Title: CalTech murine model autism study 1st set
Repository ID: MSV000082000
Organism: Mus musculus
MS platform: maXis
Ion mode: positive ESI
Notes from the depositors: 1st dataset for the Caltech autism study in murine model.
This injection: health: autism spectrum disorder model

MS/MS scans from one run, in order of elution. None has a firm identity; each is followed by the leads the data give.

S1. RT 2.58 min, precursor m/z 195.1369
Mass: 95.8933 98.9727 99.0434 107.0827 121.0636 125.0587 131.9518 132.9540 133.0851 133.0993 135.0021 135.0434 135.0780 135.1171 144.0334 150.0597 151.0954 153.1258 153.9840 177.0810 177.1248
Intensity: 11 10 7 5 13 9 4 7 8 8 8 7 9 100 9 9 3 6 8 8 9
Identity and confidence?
Fragments: 135.1171 C10H15+, 125.0587 C7H9O2+, 121.0636 C8H9O+, 99.0434 C5H7O2+. Ion C12H19O2+, likely [M+H]+ of C12H18O2; structure open.
Possible structures for C12H18O2 [M+H]+ (probability): 0.36 C=C(C)C1CC=C(C)C(OC(C)=O)C1; 0.03 (4-prop-1-en-2-ylcyclohexen-1-yl)methyl acetate, C=C(C)C1CC=C(COC(C)=O)CC1; 0.61 none of these

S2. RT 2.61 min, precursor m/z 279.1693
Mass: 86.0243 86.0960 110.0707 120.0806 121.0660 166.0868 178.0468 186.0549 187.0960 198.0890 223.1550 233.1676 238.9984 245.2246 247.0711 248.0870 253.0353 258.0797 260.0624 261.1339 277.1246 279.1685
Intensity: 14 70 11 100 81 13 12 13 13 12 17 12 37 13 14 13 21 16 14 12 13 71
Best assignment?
Peaks explained: 120.0806 C8H10N+, 86.0960 C5H12N+, 86.0243 C3H4NO2+. Ion C15H23N2O3+, likely [M+H]+ of C15H22N2O3; structure open.

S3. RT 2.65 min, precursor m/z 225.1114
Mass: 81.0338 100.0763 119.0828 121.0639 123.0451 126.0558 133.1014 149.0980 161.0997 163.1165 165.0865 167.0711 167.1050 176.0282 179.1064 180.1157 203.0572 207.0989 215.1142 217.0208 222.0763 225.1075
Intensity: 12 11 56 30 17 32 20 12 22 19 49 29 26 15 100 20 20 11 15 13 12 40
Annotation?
Neutral losses: CH2O2 to 179.1064. Peaks explained: 179.1064 C11H15O2+, 133.1014 C10H13+, 121.0639 C8H9O+, 81.0338 C5H5O+. Ion formula C12H17O4+; adduct and structure open.

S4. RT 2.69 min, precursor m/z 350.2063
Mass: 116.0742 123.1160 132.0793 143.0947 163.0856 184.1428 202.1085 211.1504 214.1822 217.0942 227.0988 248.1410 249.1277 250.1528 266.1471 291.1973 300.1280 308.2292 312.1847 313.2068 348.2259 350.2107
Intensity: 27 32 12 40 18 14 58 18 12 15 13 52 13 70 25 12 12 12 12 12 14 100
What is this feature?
By mass alone: 123.1160 C9H15+.

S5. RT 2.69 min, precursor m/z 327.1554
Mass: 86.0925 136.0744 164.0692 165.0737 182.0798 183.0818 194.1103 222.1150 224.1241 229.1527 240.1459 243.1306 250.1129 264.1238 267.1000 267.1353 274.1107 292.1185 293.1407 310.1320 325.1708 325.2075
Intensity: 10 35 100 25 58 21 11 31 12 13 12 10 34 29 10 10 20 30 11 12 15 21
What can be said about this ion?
Neutral losses: H2O + NH3 to 292.1185. Ion formula C15H23N2O6+; adduct and structure open. This scan alone may not settle the call.

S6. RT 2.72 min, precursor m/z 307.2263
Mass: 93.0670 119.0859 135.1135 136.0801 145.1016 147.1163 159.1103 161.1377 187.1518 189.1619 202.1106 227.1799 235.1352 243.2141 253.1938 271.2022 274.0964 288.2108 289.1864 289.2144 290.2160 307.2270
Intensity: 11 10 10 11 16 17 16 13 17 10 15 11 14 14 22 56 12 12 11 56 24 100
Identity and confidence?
Neutral losses: H2O to 289.2144, 3 H2O to 253.1938. Peaks explained: 289.2144 C19H29O2+, 253.1938 C19H25+. Ion formula C19H31O3+; adduct and structure open.

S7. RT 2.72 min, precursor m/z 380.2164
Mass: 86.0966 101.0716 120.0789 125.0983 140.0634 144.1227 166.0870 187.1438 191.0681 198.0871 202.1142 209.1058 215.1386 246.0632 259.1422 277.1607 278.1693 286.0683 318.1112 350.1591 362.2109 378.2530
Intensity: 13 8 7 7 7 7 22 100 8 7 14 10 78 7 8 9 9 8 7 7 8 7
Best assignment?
Ion C19H30N3O5+, likely [M+H]+ of C19H29N3O5; structure open.
Possible structures for C19H29N3O5 [M+H]+ (probability): 0.15 Thr-Ile-Phe, CCC(C)C(NC(=O)C(N)C(C)O)C(=O)NC(Cc1ccccc1)C(=O)O; 0.14 Thr-Leu-Phe, CC(C)CC(NC(=O)C(N)C(C)O)C(=O)NC(Cc1ccccc1)C(=O)O; 0.71 none of these

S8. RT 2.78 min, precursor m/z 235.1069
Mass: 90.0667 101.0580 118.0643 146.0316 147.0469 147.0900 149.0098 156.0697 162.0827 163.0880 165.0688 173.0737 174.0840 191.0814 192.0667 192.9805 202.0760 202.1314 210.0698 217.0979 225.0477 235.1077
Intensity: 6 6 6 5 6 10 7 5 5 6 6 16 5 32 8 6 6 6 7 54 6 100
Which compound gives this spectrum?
Assigned ions: 191.0814 C10H11N2O2+, 118.0643 C8H8N+. Ion formula C12H15N2O3+; adduct and structure open.

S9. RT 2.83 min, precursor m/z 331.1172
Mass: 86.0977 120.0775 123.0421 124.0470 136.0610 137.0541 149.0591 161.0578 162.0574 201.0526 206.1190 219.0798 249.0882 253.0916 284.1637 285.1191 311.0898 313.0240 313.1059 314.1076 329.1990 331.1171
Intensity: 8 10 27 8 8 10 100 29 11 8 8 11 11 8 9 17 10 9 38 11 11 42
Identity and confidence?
Neutral losses: H2O to 313.1059. Peaks explained: 313.1059 C18H17O5+, 219.0798 C16H11O+, 149.0591 C9H9O2+. Ion C18H19O6+, likely [M+H]+ of C18H18O6; structure open.

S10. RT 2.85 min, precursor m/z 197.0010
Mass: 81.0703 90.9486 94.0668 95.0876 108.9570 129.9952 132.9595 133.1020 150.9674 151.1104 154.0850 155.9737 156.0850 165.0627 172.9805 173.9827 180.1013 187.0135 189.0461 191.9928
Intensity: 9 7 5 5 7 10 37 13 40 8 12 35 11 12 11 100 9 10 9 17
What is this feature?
Likely inorganic or metal-containing ion.

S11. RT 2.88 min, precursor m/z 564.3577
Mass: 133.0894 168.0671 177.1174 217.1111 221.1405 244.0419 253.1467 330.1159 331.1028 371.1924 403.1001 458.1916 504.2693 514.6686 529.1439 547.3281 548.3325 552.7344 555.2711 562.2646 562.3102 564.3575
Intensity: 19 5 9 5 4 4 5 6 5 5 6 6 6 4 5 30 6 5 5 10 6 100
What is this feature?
[M+NH4]+ of C24H50O13, probably dodecaethylene glycol, OCCOCCOCCOCCOCCOCCOCCOCCOCCOCCOCCOCCO.

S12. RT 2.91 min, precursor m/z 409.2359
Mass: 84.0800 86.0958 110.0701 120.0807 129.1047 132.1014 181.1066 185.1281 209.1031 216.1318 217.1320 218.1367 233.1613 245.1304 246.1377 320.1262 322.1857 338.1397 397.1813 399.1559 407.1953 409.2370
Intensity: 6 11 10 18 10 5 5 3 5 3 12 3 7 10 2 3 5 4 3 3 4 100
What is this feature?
By mass alone: 132.1014 C6H14NO2+, 120.0807 C8H10N+, 86.0958 C5H12N+, 84.0800 C5H10N+. Often a marker: 120.0807 (phenylalanine immonium), 86.0958 (leucine or isoleucine immonium), 84.0800 (lysine or pipecolate immonium); isomers are possible.

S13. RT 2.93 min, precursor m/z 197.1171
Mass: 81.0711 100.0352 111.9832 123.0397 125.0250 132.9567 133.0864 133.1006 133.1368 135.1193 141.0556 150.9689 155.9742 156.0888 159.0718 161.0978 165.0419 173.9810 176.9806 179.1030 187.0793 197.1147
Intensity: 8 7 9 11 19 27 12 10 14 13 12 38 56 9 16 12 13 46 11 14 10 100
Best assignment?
Neutral losses: C4H8 to 141.0556, CH2O2 + H2O to 133.1006. By mass alone: 133.1006 C10H13+.

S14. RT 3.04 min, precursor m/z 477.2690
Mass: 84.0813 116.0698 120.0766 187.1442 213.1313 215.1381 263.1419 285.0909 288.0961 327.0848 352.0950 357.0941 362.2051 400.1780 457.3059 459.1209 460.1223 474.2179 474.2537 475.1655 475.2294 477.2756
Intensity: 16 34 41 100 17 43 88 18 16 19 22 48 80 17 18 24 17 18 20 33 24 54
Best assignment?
By mass alone: 116.0698 C5H10NO2+, 84.0813 C5H10N+. Often a marker: 84.0813 (lysine or pipecolate immonium); isomers are possible.

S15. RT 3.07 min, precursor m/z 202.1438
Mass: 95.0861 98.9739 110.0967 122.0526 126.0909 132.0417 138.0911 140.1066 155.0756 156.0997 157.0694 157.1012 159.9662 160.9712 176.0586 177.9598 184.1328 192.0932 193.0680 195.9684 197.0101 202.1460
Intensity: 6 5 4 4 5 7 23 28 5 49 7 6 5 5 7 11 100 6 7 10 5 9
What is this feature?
Neutral losses: H2O to 184.1328. Best ion formula, uncertain: C10H20NO3+. The call may need more than this one scan.
Possible structures for C10H19NO3 [M+H]+ (probability): 0.06 3-(3-ethoxy-2-hydroxypropyl)piperidin-2-one, CCOCC(O)CC1CCCNC1=O; 0.05 4-(2-ethoxyethyl)piperidine-4-carboxylic acid, CCOCCC1(C(=O)O)CCNCC1; 0.89 none of these

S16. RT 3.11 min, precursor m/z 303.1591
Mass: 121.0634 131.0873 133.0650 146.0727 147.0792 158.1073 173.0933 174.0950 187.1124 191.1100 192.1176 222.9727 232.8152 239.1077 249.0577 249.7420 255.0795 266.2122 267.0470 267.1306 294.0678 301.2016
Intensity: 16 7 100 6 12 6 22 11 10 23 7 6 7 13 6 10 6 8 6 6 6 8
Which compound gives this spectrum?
Fragment formulas: 147.0792 C10H11O+, 133.0650 C9H9O+. Best ion formula, uncertain: C18H23O4+.
Possible structures for C18H22O4 [M+H]+ (probability): 0.35 Enterodiol, OCC(Cc1cccc(O)c1)C(CO)Cc1cccc(O)c1; 0.04 2,3-bis[(4-hydroxyphenyl)methyl]butane-1,4-diol, OCC(Cc1ccc(O)cc1)C(CO)Cc1ccc(O)cc1; 0.61 none of these

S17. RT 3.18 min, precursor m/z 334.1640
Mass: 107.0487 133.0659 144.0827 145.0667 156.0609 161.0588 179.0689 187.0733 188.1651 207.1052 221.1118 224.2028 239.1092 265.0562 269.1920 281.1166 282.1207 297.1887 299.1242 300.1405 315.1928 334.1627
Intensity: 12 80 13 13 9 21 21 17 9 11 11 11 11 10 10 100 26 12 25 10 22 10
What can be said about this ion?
Assigned ions: 281.1166 C18H17O3+, 179.0689 C10H11O3+, 161.0588 C10H9O2+, 107.0487 C7H7O+. Ion formula C18H24NO5+; adduct and structure open.

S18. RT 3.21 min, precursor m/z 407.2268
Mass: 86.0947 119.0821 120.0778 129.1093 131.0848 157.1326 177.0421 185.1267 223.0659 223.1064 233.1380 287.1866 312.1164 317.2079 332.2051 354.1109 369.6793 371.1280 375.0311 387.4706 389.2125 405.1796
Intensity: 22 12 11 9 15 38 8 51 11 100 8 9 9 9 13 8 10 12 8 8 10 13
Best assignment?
Ion C20H31N4O5+, likely [M+H]+ of C20H30N4O5; structure open. Class: Polypeptides. This scan alone may not settle the call.
Possible structures for C20H30N4O5 [M+H]+ (probability): 0.14 CC(C)CC(NC(=O)C(C)N)C(=O)NC(Cc1ccccc1)C(=O)NCC(=O)O (in silico); 0.04 CCC(C)C(NC(=O)C(C)N)C(=O)NC(Cc1ccccc1)C(=O)NCC(=O)O (in silico); 0.82 none of these

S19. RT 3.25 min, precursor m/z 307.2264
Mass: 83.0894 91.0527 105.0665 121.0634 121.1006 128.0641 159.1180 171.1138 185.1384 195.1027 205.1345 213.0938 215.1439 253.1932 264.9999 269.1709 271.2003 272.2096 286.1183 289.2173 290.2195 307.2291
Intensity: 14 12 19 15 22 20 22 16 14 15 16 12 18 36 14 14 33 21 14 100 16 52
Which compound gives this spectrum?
By mass alone: 121.1006 C9H13+.

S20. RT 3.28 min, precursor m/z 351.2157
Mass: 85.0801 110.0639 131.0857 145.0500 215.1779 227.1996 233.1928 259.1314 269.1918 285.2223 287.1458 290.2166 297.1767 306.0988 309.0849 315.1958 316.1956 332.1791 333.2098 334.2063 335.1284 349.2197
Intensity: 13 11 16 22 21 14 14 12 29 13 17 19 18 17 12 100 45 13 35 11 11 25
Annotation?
Fragments: 315.1958 C20H27O3+, 215.1779 C16H23+, 145.0500 C6H9O4+. Ion formula C20H31O5+; adduct and structure open.

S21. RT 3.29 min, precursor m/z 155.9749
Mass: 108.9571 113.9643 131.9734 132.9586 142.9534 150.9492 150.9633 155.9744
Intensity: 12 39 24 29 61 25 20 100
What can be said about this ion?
Likely inorganic or metal-containing ion.

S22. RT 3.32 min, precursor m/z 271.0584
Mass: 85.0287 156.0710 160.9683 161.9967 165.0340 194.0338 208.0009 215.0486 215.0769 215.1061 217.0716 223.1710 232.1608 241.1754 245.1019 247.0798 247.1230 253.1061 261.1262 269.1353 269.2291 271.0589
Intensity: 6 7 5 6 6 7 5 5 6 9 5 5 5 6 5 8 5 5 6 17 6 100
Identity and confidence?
Best ion formula, uncertain: C15H11O5+. This scan alone may not settle the call.
